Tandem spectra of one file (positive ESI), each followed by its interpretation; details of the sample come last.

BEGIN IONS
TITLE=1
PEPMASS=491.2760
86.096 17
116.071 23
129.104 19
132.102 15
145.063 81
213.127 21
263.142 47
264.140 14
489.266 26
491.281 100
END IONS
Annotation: Fragments with one fitting formula: 116.071 C5H10NO2+, 86.096 C5H12N+. No confident formula. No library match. It comes off at 180 s.

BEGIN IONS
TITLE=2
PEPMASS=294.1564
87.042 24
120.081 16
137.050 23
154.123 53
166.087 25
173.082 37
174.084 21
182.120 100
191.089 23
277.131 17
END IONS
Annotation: Precursor loses NH3 to 277.131. No confident formula. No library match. It comes off at 183 s.

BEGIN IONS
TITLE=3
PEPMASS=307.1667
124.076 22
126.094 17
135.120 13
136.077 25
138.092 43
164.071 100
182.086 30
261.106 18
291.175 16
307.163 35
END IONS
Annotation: Ion C16H23N2O4+, likely [M+H]+ of C16H22N2O4; structure open. This scan alone may not settle the call. It comes off at 184 s.
Fragment ions: 164.071 = C9H10NO2+; 138.092 = C8H12NO+; 136.077 = C8H10NO+; 126.094 = C7H12NO+; 124.076 = C7H10NO+

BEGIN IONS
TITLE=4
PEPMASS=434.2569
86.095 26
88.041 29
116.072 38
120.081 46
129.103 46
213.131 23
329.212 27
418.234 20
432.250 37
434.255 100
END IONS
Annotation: Fragments with one fitting formula: 116.072 C5H10NO2+, 88.041 C3H6NO2+. No confident formula. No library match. It comes off at 186 s.

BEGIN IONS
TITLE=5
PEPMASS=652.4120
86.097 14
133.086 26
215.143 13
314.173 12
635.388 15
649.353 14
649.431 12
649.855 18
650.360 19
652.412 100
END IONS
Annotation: Composition C28H62NO15+; not identified further. This scan alone may not settle the call. It comes off at 189 s.

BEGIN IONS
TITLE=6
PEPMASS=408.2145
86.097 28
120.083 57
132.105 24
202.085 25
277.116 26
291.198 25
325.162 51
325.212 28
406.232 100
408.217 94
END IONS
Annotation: Ion formula probably C20H30N3O6+. This scan alone may not settle the call. It comes off at 189 s.
Possible structures for C20H29N3O6 [M+H]+ (probability): Phe-Glu-Ile, CCC(C)C(NC(=O)C(CCC(=O)O)NC(=O)C(N)Cc1ccccc1)C(=O)O (9%); Glu-Phe-Ile, CCC(C)C(NC(=O)C(Cc1ccccc1)NC(=O)C(N)CCC(=O)O)C(=O)O (3%); Glu-Phe-Leu, CC(C)CC(NC(=O)C(Cc1ccccc1)NC(=O)C(N)CCC(=O)O)C(=O)O (3%); something else (85%)
Fragment ions: 408.217 = C20H30N3O6+ (precursor); 325.212 = C17H29N2O4+ (loss of C3HNO2); 291.198 = C18H27O3+; 86.097 = C5H12N+

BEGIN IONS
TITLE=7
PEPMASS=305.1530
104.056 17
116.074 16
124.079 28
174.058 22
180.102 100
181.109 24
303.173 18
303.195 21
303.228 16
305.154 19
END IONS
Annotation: No confident formula. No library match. It comes off at 190 s.

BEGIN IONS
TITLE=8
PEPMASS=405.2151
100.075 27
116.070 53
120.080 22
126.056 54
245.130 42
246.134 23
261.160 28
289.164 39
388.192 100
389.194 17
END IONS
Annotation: Precursor loses NH3 to 388.192. Formula candidates: C20H29N4O5+ (86% of fragment height). Assuming C20H29N4O5+: peaks explained: 388.192 C20H26N3O5+, 246.134 C11H20NO5+, 245.130 C14H17N2O2+, 126.056 C6H8NO2+, 120.080 C8H10N+, 116.070 C5H10NO2+, 100.075 C5H10NO+. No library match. It comes off at 192 s.

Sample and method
Organism: Mus musculus
MS platform: maXis
Preparation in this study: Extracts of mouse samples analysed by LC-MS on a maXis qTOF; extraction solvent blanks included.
Sample metadata: model: MUP-uPA; genotype: Cd8a knockout
Title: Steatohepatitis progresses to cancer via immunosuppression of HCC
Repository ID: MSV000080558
